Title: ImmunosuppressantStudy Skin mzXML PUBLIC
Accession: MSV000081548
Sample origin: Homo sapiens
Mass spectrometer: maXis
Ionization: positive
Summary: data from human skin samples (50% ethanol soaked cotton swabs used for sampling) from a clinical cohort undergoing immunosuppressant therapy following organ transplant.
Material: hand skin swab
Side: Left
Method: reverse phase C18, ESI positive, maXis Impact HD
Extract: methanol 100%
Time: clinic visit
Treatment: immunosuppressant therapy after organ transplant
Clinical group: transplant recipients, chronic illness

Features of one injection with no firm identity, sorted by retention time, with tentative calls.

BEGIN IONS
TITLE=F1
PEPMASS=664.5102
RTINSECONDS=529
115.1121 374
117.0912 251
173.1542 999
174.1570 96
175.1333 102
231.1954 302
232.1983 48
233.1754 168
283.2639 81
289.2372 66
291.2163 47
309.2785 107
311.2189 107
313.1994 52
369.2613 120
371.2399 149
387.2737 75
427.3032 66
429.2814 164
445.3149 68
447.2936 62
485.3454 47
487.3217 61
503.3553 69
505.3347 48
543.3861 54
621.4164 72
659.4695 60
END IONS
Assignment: Small ions: 173.1542 C10H21O2+, 115.1121 C7H15O+. Formula: undetermined. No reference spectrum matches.

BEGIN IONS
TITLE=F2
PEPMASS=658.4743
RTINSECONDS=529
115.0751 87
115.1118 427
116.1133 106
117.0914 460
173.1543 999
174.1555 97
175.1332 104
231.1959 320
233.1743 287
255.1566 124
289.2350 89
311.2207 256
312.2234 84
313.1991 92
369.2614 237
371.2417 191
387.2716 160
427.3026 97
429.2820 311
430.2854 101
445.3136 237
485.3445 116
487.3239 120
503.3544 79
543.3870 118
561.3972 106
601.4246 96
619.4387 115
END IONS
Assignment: Small ions: 173.1543 C10H21O2+, 117.0914 C6H13O2+. Formula: undetermined. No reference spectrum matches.

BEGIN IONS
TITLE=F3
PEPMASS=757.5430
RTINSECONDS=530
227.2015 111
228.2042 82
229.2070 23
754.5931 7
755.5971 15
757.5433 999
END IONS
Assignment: Best ion formula, uncertain: C40H78NaO11+. This ion alone may not settle the call.

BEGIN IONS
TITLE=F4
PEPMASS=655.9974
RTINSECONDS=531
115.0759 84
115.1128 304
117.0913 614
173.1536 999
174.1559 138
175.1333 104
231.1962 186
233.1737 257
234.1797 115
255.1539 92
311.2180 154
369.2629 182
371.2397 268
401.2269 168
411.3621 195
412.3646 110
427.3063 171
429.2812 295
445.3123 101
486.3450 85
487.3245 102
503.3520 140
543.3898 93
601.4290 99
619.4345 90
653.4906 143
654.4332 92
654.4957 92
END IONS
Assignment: Small ions: 115.1128 C7H15O+, 115.0759 C6H11O2+. Formula: undetermined. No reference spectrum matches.

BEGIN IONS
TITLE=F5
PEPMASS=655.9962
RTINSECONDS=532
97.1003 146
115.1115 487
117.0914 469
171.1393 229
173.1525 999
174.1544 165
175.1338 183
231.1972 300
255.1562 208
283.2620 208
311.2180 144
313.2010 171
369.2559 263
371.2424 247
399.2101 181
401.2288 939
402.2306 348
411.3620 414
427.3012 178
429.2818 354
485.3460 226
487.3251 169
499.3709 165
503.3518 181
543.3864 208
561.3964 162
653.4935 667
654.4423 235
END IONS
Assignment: Small ions: 117.0914 C6H13O2+, 97.1003 C7H13+. Formula: undetermined. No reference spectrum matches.

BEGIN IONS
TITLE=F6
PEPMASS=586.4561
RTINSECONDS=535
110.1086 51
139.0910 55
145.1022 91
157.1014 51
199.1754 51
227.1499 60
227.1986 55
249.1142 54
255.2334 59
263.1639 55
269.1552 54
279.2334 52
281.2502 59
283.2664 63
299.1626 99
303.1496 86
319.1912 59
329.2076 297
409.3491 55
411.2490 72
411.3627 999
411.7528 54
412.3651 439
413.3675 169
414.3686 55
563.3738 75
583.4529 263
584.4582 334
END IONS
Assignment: Small ions: 157.1014 C12H13+, 145.1022 C11H13+. Formula: undetermined. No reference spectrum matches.

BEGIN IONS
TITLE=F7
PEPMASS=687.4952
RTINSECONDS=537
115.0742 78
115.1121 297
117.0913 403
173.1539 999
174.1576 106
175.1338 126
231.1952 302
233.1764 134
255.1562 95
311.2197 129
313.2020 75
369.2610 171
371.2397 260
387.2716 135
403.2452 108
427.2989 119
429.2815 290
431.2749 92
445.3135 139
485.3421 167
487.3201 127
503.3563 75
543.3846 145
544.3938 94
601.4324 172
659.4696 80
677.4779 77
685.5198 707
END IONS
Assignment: Small ions: 117.0913 C6H13O2+, 115.1121 C7H15O+. Formula: undetermined. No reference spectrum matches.

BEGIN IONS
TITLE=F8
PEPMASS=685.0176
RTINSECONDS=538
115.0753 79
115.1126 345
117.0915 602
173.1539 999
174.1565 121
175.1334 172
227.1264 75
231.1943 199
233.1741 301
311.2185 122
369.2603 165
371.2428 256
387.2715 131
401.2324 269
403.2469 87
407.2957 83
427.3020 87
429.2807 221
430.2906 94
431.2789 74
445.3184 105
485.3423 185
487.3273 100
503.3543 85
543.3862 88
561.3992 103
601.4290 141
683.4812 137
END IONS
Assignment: Small ions: 117.0915 C6H13O2+, 115.1126 C7H15O+. Formula: undetermined. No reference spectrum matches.

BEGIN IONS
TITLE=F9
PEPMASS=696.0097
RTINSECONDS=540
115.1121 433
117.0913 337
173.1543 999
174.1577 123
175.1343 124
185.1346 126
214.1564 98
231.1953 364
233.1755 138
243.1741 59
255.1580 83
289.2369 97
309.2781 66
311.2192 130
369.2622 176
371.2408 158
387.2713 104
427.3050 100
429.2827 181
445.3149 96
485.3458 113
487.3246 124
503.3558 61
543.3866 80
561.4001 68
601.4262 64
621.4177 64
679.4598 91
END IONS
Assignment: Small ions: 173.1543 C10H21O2+, 115.1121 C7H15O+. Formula: undetermined. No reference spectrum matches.

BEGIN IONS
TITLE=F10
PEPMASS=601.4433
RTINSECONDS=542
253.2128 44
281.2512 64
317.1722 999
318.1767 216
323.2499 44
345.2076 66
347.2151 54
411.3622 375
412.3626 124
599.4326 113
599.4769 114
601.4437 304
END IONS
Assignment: Best ion formula, uncertain: C37H61O6+. A better scan would help confirm this.

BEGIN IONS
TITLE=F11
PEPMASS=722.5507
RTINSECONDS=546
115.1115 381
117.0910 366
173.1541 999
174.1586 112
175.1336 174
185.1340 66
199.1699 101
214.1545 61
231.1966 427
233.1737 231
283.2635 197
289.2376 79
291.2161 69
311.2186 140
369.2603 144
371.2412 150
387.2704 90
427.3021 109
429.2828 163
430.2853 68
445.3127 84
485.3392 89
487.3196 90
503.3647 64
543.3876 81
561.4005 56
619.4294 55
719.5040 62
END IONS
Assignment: Small ions: 173.1541 C10H21O2+. Ranked ion formulas (unconfirmed): C37H76N3O10+ (score 0.15, explains 93%). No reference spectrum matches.

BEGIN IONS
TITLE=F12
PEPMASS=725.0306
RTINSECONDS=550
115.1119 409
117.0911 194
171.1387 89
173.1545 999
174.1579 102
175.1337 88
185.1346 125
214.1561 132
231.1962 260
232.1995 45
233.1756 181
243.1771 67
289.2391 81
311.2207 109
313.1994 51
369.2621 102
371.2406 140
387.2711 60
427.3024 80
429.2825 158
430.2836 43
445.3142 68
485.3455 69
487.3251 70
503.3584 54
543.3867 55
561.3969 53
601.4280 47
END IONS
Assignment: Small ions: 173.1545 C10H21O2+, 171.1387 C10H19O2+. Formula: undetermined. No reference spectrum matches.

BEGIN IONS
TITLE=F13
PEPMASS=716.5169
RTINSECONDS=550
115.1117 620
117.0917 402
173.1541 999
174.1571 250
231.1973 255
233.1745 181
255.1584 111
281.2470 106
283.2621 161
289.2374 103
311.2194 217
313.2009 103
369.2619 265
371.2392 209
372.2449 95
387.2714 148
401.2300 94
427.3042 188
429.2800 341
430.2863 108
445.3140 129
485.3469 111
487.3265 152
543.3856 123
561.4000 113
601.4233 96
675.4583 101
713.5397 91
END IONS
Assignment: Small ions: 173.1541 C10H21O2+, 117.0917 C6H13O2+. Formula: undetermined. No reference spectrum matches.

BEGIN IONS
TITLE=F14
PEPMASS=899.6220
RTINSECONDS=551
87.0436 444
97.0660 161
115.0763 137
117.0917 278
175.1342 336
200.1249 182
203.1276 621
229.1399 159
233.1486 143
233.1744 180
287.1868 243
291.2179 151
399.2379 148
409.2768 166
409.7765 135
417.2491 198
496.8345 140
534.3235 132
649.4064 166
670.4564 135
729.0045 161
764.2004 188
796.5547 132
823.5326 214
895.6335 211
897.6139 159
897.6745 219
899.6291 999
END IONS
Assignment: Small ions: 117.0917 C6H13O2+, 115.0763 C6H11O2+, 87.0436 C4H7O2+. Formula: undetermined. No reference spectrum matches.

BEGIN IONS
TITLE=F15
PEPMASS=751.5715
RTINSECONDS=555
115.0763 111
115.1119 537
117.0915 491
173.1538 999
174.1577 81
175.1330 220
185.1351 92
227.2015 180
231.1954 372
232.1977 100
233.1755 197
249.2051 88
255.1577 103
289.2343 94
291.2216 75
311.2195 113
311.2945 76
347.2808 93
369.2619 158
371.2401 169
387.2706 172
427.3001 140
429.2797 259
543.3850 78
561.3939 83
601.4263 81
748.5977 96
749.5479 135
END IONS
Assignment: Small ions: 117.0915 C6H13O2+, 115.0763 C6H11O2+. Formula: undetermined. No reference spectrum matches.

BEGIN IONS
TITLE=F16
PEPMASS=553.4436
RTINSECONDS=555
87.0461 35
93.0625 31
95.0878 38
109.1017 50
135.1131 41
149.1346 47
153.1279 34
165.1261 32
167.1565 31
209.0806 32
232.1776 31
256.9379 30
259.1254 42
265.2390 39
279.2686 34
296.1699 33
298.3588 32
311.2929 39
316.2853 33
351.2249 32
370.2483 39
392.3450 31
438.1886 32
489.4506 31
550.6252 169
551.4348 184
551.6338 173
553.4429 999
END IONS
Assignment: Small ions: 153.1279 C10H17O+, 109.1017 C8H13+. Formula: undetermined. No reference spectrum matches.

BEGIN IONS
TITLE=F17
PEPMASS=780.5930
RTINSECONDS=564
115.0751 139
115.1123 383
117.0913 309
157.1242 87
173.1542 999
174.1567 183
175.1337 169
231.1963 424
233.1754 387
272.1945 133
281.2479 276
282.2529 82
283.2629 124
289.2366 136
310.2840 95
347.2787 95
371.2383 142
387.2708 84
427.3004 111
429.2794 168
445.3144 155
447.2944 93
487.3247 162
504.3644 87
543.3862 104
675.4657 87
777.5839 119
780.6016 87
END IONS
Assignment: Small ions: 173.1542 C10H21O2+, 117.0913 C6H13O2+, 115.1123 C7H15O+. Formula: undetermined. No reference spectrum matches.

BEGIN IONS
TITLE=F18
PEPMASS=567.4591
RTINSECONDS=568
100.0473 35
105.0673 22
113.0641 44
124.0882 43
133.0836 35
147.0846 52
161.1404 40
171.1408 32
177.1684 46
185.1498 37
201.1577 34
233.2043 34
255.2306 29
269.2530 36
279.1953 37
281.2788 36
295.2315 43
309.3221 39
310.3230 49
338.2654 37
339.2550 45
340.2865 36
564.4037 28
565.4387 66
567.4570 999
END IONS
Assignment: Best ion formula, uncertain: C32H64NaO6+. This ion alone may not settle the call.

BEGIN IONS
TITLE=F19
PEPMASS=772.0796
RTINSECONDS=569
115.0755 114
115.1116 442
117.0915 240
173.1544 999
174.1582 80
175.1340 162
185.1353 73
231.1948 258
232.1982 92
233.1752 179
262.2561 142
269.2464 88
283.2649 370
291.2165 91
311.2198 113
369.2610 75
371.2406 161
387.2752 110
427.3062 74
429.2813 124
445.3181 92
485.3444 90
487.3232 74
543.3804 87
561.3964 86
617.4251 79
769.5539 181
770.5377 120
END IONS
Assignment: Small ions: 173.1544 C10H21O2+, 117.0915 C6H13O2+. Formula: undetermined. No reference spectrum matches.
